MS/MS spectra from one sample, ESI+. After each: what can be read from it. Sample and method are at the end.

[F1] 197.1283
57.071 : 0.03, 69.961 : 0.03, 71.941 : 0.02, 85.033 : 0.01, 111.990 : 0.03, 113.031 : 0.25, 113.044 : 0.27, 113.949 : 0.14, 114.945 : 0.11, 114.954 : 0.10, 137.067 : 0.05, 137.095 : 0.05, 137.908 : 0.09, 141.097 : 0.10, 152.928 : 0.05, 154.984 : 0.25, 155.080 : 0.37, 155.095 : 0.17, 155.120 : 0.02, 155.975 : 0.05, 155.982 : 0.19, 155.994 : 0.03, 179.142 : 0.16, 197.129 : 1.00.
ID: Best ion formula, uncertain: C10H17N2O2+. A better scan would help confirm this. It comes off at 2.3 min.

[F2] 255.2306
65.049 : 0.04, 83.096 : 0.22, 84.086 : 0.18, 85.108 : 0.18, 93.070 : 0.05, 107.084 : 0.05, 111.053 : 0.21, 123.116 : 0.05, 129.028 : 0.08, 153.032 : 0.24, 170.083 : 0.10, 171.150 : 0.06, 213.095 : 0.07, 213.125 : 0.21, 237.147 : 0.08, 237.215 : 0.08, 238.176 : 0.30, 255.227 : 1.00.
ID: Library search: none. No confident formula. Small ions: 123.116 C9H15+. It comes off at 2.2 min.

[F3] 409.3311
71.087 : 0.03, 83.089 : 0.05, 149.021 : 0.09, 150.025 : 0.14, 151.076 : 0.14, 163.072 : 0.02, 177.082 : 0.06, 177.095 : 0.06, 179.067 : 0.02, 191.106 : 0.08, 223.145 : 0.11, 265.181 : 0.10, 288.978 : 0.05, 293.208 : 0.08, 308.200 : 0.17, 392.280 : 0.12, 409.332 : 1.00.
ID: Best ion formula, uncertain: C25H45O4+. A better scan would help confirm this. It comes off at 2.0 min.

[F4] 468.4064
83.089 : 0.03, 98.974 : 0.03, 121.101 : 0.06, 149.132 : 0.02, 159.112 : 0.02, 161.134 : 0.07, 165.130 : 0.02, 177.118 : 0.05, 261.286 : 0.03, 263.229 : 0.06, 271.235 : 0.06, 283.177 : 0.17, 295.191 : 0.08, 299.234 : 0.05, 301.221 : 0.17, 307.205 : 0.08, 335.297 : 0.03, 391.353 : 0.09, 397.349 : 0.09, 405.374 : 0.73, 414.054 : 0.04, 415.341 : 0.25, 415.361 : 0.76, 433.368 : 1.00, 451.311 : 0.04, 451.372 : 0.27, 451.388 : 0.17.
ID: Best ion formula, uncertain: C28H54NO4+. A better scan would help confirm this. It comes off at 2.2 min.

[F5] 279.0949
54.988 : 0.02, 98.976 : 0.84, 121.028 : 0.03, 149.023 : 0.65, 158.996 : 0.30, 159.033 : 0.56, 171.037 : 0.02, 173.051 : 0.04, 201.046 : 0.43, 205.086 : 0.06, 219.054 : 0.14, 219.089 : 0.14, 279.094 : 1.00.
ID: Composition C18H16OP+; not identified further. Some main peaks are unassigned, so the spectrum may be mixed. It comes off at 2.3 min.

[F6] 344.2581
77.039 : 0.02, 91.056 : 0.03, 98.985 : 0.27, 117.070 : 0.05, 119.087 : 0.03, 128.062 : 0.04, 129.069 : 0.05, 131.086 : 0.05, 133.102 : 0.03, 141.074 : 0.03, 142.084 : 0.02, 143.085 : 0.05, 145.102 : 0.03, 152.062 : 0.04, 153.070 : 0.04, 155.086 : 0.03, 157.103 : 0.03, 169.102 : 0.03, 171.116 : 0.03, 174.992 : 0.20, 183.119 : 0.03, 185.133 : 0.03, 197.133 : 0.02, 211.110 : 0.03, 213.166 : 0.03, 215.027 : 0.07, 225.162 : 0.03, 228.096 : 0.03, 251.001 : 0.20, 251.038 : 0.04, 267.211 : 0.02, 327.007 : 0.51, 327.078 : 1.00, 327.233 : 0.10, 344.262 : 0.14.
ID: Best ion formula, uncertain: C22H34NO2+. A better scan would help confirm this. Some main peaks are unassigned, so the spectrum may be mixed. It comes off at 2.0 min.

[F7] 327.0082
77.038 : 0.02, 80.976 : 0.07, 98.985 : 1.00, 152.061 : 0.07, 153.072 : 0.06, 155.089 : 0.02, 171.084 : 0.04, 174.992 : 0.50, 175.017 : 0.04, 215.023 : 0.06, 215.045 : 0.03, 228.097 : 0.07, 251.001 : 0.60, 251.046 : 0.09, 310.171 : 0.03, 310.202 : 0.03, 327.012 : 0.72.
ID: Best ion formula, uncertain: C9H19Cl3O4P+. It comes off at 2.2 min.

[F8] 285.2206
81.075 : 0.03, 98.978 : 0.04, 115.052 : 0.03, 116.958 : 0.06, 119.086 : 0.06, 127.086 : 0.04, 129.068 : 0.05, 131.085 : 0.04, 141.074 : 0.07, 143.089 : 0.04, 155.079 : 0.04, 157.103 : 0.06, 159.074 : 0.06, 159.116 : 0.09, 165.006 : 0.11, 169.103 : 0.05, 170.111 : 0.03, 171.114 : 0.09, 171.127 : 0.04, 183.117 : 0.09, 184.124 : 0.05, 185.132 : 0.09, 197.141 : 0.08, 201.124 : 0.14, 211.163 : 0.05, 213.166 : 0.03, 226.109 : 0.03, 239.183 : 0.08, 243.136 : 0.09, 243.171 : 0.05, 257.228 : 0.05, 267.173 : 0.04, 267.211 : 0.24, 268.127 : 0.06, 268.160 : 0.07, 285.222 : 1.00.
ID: Best ion formula, uncertain: C20H29O+. A better scan would help confirm this. It comes off at 2.0 min.

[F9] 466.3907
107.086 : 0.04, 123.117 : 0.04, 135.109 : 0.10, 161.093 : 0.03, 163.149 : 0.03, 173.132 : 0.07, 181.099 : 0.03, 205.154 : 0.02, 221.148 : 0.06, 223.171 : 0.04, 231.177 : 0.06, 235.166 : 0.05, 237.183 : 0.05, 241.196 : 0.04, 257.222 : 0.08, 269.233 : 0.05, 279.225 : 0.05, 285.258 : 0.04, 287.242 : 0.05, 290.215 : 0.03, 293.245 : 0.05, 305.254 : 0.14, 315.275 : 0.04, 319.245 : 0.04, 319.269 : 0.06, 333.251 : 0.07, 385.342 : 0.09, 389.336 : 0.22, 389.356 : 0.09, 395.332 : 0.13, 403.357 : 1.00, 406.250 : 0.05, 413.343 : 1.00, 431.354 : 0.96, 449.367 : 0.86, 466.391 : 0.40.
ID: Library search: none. Ranked ion formulas (unconfirmed): C28H52NO4+ (45% of fragment height). Assuming C28H52NO4+: assigned ions: 431.354 C28H47O3+, 413.343 C28H45O2+, 403.357 C27H47O2+, 395.332 C28H43O+, 173.132 C13H17+, 123.117 C9H15+, 107.086 C8H11+. Neutral losses: H2O + NH3 to 431.354. It comes off at 1.8 min.

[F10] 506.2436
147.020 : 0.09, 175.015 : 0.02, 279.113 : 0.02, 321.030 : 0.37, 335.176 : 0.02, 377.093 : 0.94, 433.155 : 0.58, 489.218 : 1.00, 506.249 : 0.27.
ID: C23H42NO7P2+; most likely C23H38O7P2 as [M+NH4]+. No structure assigned. It comes off at 2.2 min.
Annotated peaks: m/z 147.020 C5H8O3P+; m/z 321.030 C11H15O7P2+; m/z 377.093 C15H23O7P2+; m/z 433.155 C19H31O7P2+ (loss of C4H11N); m/z 489.218 C23H39O7P2+ (loss of NH3); m/z 506.249 precursor
Ranked candidates for C23H38O7P2 [M+NH4]+: CC(C)(C)c1cc(C(C)(C)C)c(OP2OCC3(CO2)COP(=O)(O)OC3)c(C(C)(C)C)c1 (in silico): 0.18; something else: 0.82

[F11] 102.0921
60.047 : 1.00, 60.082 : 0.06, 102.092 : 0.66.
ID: Best ion formula, uncertain: C5H12NO+. Some main peaks are unassigned, so the spectrum may be mixed. It comes off at 2.3 min.

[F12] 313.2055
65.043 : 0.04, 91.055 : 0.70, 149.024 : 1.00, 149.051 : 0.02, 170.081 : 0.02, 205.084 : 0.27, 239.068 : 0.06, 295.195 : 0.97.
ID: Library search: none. No confident formula. Neutral losses: H2O to 295.195. Small ions: 91.055 C7H7+. Often a marker: 91.055 (benzyl or tropylium); isomers are possible. It comes off at 2.2 min.

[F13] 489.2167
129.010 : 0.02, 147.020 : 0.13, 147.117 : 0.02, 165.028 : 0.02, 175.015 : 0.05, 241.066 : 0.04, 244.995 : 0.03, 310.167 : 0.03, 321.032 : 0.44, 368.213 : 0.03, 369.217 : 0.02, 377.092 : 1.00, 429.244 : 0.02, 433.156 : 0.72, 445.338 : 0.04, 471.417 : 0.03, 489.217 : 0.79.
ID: Best ion formula, uncertain: C23H39O7P2+. Another ion of the same compound would help confirm this. It comes off at 2.2 min.
Annotated peaks: m/z 147.020 C5H8O3P+; m/z 175.015 C6H8O4P+; m/z 377.092 C15H23O7P2+; m/z 433.156 C19H31O7P2+ (loss of C4H8); m/z 489.217 precursor

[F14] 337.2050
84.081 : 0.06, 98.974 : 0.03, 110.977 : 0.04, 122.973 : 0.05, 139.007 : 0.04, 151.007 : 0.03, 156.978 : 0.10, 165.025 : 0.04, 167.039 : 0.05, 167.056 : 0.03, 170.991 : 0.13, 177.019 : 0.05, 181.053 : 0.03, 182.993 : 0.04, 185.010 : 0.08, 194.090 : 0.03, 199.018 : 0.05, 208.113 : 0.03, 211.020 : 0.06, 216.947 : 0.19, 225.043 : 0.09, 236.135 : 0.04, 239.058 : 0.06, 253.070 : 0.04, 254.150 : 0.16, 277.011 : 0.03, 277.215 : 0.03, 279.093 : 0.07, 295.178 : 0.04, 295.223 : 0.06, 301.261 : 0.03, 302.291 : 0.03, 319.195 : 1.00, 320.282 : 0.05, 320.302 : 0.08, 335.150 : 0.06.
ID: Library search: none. No confident formula. Neutral losses: H2O to 319.195. Small ions: 84.081 C5H10N+. It comes off at 1.8 min.

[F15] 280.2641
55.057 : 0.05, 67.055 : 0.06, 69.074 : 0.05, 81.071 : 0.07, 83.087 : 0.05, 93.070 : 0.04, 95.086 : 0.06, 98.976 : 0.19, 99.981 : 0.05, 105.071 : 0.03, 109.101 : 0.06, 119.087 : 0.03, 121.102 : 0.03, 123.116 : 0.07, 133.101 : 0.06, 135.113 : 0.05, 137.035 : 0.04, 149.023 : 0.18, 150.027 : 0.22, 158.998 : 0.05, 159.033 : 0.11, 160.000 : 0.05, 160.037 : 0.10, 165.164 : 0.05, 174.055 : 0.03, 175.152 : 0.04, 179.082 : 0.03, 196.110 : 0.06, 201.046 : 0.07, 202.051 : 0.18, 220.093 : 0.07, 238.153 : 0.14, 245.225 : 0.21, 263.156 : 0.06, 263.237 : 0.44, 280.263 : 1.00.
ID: Best ion formula, uncertain: C18H34NO+. It comes off at 2.2 min.

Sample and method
Organism: Homo sapiens
Material: plasma
Data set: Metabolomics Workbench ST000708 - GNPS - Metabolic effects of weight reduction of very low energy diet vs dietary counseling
